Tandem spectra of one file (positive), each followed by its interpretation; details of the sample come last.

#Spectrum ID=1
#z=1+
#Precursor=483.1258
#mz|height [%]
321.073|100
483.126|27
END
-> Precursor loses C6H10O5 to 321.073. Tentative formulas, best first: C20H23N2O12+ (score 0.16, explains 84%). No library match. Eluted at 5.2 min.

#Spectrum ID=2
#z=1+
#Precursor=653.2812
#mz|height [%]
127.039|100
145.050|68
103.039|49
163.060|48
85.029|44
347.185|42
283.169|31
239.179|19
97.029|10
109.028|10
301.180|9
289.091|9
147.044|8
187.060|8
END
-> C32H45O14+; most likely C32H44O14 as [M+H]+. No structure assigned. Confidence 0.81. Eluted at 5.3 min.
Peaks:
  85.029: C4H5O2+
  97.029: C5H5O2+
  103.039: C4H7O3+
  109.028: C6H5O2+
  127.039: C6H7O3+
  145.050: C6H9O4+
  147.044: C9H7O2+
  163.060: C6H11O5+
  187.060: C8H11O5+
  239.179: C18H23+
  283.169: C19H23O2+
  289.091: C12H17O8+
  301.180: C19H25O3+
  347.185: C20H27O5+

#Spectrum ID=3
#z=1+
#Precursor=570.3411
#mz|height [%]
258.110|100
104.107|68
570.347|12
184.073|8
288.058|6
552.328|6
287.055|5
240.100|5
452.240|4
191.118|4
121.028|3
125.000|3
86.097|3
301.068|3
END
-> Tentatively the lipid LPC 18:1;O3 (C26H52NO10P, [M+H]+). This scan alone may not settle the call. Confidence 0.86. Eluted at 5.3 min.
Peaks:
  104.107: C5H14NO+
  184.073: C5H15NO4P+
  240.100: C8H19NO5P+
  258.110: C8H21NO6P+
  452.240: C20H39NO8P+ (loss of C6H14O2)
  552.328: C26H51NO9P+ (loss of H2O)
  570.347: C26H53NO10P+ (precursor)

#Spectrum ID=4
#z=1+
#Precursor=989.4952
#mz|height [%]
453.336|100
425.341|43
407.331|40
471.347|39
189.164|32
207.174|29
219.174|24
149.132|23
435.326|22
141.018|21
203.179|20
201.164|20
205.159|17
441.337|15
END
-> Tentatively CC1(C)CCC2(C(=O)OC3OC(CO)C(O)C(O)C3O)CCC3(C)C(=CCC4C5(C)CC(O)C(OC6OC(CO)C(O)C(OC7OC(C(=O)O)C(O)C(O)C7O)C6O)C(C)(CO)C5CCC43C)C2C1 or a related isomer (C48H76O21, [M+H]+). Confidence 0.52. Eluted at 5.0 min.
Peaks:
  141.018: C6H5O4+
  149.132: C11H17+
  189.164: C14H21+
  201.164: C15H21+
  203.179: C15H23+
  205.159: C14H21O+
  207.174: C14H23O+
  219.174: C15H23O+
  407.331: C29H43O+
  425.341: C29H45O2+
  435.326: C30H43O2+
  441.337: C29H45O3+
  453.336: C30H45O3+
  471.347: C30H47O4+

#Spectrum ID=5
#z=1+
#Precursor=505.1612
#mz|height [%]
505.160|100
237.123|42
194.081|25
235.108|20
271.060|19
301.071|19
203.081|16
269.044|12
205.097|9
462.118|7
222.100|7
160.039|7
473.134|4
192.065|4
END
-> Reads as calcium adduct ion (CaC15H35N3O11S+). Confidence 0.52. Eluted at 5.0 min.

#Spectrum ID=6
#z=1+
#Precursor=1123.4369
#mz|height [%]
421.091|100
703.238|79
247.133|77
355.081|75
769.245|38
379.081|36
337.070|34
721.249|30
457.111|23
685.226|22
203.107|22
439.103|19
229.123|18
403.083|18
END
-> C48H76NaO28+; most likely C24H38O14 as [2M+Na]+. No structure assigned. This ion alone may not settle the call. Confidence 0.72. Eluted at 5.1 min.
Peaks:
  203.107: C13H15O2+
  229.123: C15H17O2+
  247.133: C15H19O3+
  337.070: C19H13O6+
  355.081: C19H15O7+
  439.103: C23H19O9+
  769.245: C24H49O27+

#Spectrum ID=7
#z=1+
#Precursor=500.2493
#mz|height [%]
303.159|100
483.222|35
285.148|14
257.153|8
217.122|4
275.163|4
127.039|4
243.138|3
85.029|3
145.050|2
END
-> C24H38NO10+; most likely C24H34O10 as [M+NH4]+. No structure assigned. Confidence 0.84. Eluted at 4.9 min.
Peaks:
  217.122: C14H17O2+
  257.153: C17H21O2+
  303.159: C18H23O4+ (loss of C6H15NO6)
  483.222: C24H35O10+ (loss of NH3)

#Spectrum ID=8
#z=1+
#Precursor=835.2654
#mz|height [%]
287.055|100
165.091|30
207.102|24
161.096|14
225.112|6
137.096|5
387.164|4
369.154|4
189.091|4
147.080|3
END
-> Best ion formula, uncertain: C39H47O20+. Confidence 0.86. Eluted at 5.0 min.
Peaks:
  137.096: C9H13O+
  161.096: C11H13O+
  165.091: C10H13O2+
  189.091: C12H13O2+
  207.102: C12H15O3+
  225.112: C12H17O4+
  287.055: C15H11O6+
  369.154: C18H25O8+
  387.164: C18H27O9+

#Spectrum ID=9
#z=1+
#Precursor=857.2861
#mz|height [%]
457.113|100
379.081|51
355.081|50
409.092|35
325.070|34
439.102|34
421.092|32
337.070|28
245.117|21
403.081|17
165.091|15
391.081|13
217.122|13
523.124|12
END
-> Best ion formula, uncertain: C42H49O19+. This ion alone may not settle the call. Confidence 0.55. Eluted at 5.0 min.
Peaks:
  165.091: C10H13O2+
  217.122: C14H17O2+
  245.117: C15H17O3+
  325.070: C18H13O6+
  337.070: C19H13O6+
  355.081: C19H15O7+
  379.081: C21H15O7+
  391.081: C22H15O7+
  403.081: C23H15O7+
  409.092: C22H17O8+
  421.092: C23H17O8+
  439.102: C23H19O9+
  457.113: C23H21O10+
  523.124: C27H23O11+

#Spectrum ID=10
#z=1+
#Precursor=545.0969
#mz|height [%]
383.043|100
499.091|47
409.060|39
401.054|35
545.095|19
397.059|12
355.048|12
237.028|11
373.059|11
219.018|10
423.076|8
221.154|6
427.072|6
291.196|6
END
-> Precursor loses CH2O2 to 499.091, C6H10O5 to 383.043. No formula scored well. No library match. Eluted at 5.3 min.

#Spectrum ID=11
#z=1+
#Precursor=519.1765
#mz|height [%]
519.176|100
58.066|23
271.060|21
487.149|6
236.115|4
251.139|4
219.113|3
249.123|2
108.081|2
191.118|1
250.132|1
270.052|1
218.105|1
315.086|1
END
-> Precursor loses CH4O to 487.149. Small ions: 108.081 C7H10N+, 58.066 C3H8N+. Tentative formulas, best first: C28H27N2O8+ (score 0.17, explains 100%). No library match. Eluted at 5.0 min.

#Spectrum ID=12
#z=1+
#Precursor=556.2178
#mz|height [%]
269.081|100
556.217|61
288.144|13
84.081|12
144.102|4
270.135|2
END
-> Tentatively COc1ccc(-c2coc3cc(OC4OC(COC(=O)CC5CCNCC5)C(O)C(O)C4O)ccc3c2=O)cc1 or a related isomer (C29H33NO10, [M+H]+). Confidence 0.55. Eluted at 5.0 min.
Possible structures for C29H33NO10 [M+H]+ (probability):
  55% COc1ccc(-c2coc3cc(OC4OC(COC(=O)CC5CCNCC5)C(O)C(O)C4O)ccc3c2=O)cc1
  45% other
Peaks:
  84.081: C5H10N+
  144.102: C7H14NO2+
  269.081: C16H13O4+
  288.144: C13H22NO6+
  556.217: C29H34NO10+ (precursor)

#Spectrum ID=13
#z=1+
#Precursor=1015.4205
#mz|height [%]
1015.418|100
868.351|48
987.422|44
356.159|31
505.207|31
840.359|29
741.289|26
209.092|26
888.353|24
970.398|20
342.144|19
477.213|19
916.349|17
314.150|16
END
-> Best ion formula, uncertain: C53H59N8O13+. Confidence 0.56. Eluted at 5.2 min.
Peaks:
  209.092: C10H13N2O3+
  314.150: C17H20N3O3+
  342.144: C18H20N3O4+
  868.351: C44H50N7O12+ (loss of C9H9NO)
  888.353: C47H50N7O11+ (loss of C6H9NO2)
  916.349: C48H50N7O12+ (loss of C5H9NO)
  970.398: C52H56N7O12+ (loss of CH3NO)
  987.422: C52H59N8O12+ (loss of CO)
  1015.418: C53H59N8O13+ (precursor)

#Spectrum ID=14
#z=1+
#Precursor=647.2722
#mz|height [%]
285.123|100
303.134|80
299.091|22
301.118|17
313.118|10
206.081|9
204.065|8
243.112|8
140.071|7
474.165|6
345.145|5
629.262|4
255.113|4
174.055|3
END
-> Best ion formula, uncertain: C33H43O13+. This ion alone may not settle the call. Some main peaks are unassigned, so the spectrum may be mixed. Eluted at 5.4 min.

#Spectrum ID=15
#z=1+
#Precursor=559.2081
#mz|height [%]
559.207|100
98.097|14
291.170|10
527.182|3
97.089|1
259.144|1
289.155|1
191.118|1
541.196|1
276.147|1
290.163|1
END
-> Precursor loses CH4O to 527.182. Small ions: 98.097 C6H12N+. Tentative formulas, best first: C31H31N2O8+ (score 0.37, explains 100%). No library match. Eluted at 5.2 min.

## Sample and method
Sample origin: Thermopsis montana
MS platform: Orbitrap Fusion
Setting: botanical garden, adult live plants
Study: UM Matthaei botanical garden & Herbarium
